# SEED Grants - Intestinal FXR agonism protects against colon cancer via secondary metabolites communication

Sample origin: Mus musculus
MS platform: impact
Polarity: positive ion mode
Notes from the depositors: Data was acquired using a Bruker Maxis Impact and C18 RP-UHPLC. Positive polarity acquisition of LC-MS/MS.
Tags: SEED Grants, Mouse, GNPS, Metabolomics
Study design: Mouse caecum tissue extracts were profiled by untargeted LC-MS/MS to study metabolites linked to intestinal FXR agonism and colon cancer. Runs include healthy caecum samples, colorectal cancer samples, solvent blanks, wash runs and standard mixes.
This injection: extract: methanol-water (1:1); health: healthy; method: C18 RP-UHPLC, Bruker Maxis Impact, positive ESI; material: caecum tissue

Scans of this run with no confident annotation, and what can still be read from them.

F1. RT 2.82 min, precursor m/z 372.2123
- 98.0962, 394 C6H12N+
- 110.0701, 292
- 112.1121, 1000 C7H14N+
- 112.1356, 57
- 113.1135, 202
- 120.0816, 83 C8H10N+
- 126.0903, 58 C7H12NO+
- 134.0269, 55
- 146.0591, 82 C9H8NO+
- 154.0714, 69 C4H12NO5+
- 156.0753, 59
- 162.0925, 83
- 170.1038, 92
- 176.1213, 61
- 182.1068, 61
- 183.1883, 58
- 188.0766, 62
- 198.0502, 69 C7H8N3O4+
- 207.1106, 74
- 211.1799, 786 C12H23N2O+
- 212.1863, 103
- 213.1626, 60 C16H21+
- 220.0726, 61
- 237.0578, 70
- 239.1650, 60
- 273.1447, 228 C12H21N2O5+ (C5H9NO lost)
- 274.1425, 57 C16H20NO3+ (CH10N2O3 lost)
- 297.1217, 62
- 309.1369, 61
- 310.1474, 73
- 324.2244, 58
- 325.2273, 105
- 326.2380, 56
- 352.2204, 57
- 354.2048, 66
- 370.2354, 161
Call: Tentative composition C17H30N3O6+. This ion alone may not settle the call.

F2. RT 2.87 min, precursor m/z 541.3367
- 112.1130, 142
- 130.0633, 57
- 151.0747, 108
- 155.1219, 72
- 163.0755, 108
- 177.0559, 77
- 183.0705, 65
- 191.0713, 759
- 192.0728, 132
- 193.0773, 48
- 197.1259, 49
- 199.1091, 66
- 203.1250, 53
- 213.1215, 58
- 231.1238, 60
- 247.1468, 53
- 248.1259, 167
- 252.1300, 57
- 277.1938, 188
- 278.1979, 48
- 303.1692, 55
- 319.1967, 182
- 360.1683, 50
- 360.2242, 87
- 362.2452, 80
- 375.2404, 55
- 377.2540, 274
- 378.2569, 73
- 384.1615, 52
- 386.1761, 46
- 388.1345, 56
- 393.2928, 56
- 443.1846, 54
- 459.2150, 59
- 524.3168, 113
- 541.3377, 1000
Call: Tentative composition C30H45N4O5+. A better scan would help confirm this.

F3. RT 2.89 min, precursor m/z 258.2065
- 105.0720, 55
- 222.1852, 665 C14H24NO+ (2 H2O lost)
- 223.1891, 85
- 235.1387, 37
- 240.1954, 1000 C14H26NO2+ (H2O lost)
- 241.1991, 179
- 258.2092, 193 C14H28NO3+ precursor
Call: Likely formula C14H27NO3 ([M+H]+, ion C14H28NO3+).
Candidates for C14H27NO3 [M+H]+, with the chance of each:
CC1NC(CCCCCCCC(=O)O)CCC1O (0.12)
other (0.88)

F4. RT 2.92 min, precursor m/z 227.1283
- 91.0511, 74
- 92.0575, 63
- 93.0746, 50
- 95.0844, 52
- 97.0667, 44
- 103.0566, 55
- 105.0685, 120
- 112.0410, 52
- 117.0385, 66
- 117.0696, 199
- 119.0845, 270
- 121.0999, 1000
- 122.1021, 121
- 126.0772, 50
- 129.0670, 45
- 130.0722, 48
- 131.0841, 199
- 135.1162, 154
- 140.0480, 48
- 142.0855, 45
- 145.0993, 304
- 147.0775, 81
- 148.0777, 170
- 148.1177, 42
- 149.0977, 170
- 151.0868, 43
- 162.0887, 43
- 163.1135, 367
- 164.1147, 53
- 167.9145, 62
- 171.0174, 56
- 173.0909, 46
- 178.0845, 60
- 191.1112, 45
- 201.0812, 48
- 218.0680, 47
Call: Ion formula C12H19O4+; adduct and structure open. A better scan would help confirm this.

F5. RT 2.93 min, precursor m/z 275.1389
- 84.0828, 60
- 85.0873, 46
- 91.0558, 74
- 118.0635, 80
- 121.0671, 113
- 130.0662, 596
- 136.0749, 114 C8H10NO+
- 139.0902, 50
- 143.0948, 47
- 144.0431, 83
- 144.0837, 55
- 146.0604, 56 C9H8NO+
- 154.0645, 86 C11H8N+
- 155.0588, 61
- 156.0679, 87
- 157.0823, 114
- 158.0636, 79
- 165.1108, 57
- 169.0755, 362 C11H9N2+
- 170.0831, 102 C11H10N2+•
- 171.0892, 69
- 172.1119, 1000 C12H14N+
- 173.1127, 47
- 180.1030, 92
- 189.0725, 51
- 194.0968, 100 C14H12N+ (CH7NO3 lost)
- 196.0995, 118 C13H12N2+•
- 199.1231, 49 C13H15N2+ (C2H4O3 lost)
- 203.1609, 47
- 204.1375, 53 C13H18NO+ (C2HNO2 lost)
- 211.1231, 204 C14H15N2+ (CH2O2 + H2O lost)
- 212.1227, 132
- 213.1359, 76
- 229.1343, 86 C14H17N2O+ (CH2O2 lost)
- 257.1325, 117
- 258.1243, 102
Call: Likely formula C15H18N2O3 ([M+H]+, ion C15H19N2O3+).

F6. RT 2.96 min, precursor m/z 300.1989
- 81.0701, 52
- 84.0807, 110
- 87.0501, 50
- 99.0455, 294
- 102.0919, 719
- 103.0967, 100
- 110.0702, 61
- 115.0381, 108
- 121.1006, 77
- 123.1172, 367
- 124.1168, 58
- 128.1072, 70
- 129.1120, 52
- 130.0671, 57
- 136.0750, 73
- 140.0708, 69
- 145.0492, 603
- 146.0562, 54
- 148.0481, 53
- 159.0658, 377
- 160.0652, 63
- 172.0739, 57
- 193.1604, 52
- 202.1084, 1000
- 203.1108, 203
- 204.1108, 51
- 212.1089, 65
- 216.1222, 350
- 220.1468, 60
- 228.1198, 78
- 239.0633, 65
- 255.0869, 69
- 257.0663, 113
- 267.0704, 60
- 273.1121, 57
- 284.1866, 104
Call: Reads as magnesium adduct ion (MgC12H31NO4Na+).

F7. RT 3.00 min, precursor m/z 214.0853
- 91.0523, 41
- 93.0559, 31
- 103.0543, 52 C8H7+
- 105.0295, 37
- 113.9608, 40
- 115.0548, 100 C9H7+ (C4H5NO2 lost)
- 119.0134, 45
- 122.0554, 32
- 127.0560, 40
- 128.0607, 108
- 136.0553, 30
- 137.0266, 32
- 141.0698, 89 C11H9+ (C2H3NO2 lost)
- 142.0737, 38
- 143.0640, 49
- 147.0915, 34
- 151.0560, 96
- 152.0612, 1000 C12H8+•
- 153.0701, 632 C12H9+ (CH3NO2 lost)
- 154.0773, 121 C12H10+•
- 155.0772, 57
- 155.1147, 36
- 167.0738, 116 C12H9N+•
- 168.0794, 68
- 169.0630, 137
- 169.0876, 608 C12H11N+•
- 170.0984, 232
- 171.0816, 50
- 179.0505, 49
- 187.1366, 30
- 196.0761, 166 C13H10NO+ (H2O lost)
- 197.0759, 47
- 214.0884, 322 C13H12NO2+ precursor
Call: [M+H]+ of C13H11NO2, probably 4-(4-aminophenyl)benzoic acid, Nc1ccc(-c2ccc(C(=O)O)cc2)cc1. Likely class: Benzene and substituted derivatives.
Candidates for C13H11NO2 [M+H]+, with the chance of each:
4-(4-aminophenyl)benzoic acid, Nc1ccc(-c2ccc(C(=O)O)cc2)cc1 (0.74)
other (0.26)

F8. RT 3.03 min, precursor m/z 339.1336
- 107.0468, 134
- 110.0671, 75
- 119.0472, 160
- 120.0515, 61
- 121.0419, 449
- 121.0639, 79 C8H9O+
- 123.0427, 99
- 130.0666, 95
- 133.0511, 71
- 134.0596, 86 C8H8NO+
- 136.0773, 136
- 139.0506, 740 C6H7N2O2+
- 140.0534, 71
- 144.0433, 55 C9H6NO+
- 146.0605, 115 C9H8NO+
- 148.0758, 872 C9H10NO+
- 151.0873, 59 C8H11N2O+
- 153.0406, 136
- 157.0745, 95
- 158.0802, 54 C7H12NO3+
- 163.0847, 61
- 168.0986, 56
- 169.0758, 142 C11H9N2+
- 170.0458, 64
- 191.0835, 77
- 194.0777, 113
- 194.1192, 61
- 208.1070, 74
- 219.0992, 68
- 220.0781, 82
- 226.1095, 80
- 234.0897, 65
- 236.1060, 1000 C16H14NO+
- 237.1132, 155
- 275.1193, 97
- 321.1187, 101
Call: Likely formula C19H18N2O4 ([M+H]+, ion C19H19N2O4+).
